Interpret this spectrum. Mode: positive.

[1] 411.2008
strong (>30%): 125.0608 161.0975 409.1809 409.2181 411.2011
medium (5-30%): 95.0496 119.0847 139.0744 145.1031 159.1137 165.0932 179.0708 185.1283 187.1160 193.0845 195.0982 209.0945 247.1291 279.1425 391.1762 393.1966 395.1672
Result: Tentative composition C21H31O8+. It comes off at 3.2 min.

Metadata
Organism or sample type: Atta texana
MS platform: maXis
Study design: A laboratory Atta texana fungus garden fed maple leaves was deconstructed into maple leaves, four fungus garden layers (A to D, top to bottom) and three trash locations (top, middle, bottom). Extracts were profiled by LC-MS/MS to map how molecules change as plant material passes through the garden.
This injection: method: C18 reversed phase LC, maXis Q-TOF, ESI positive; setting: fungus garden layer D; material: fungus garden; extract: dichloromethane-methanol (2:1)
Project: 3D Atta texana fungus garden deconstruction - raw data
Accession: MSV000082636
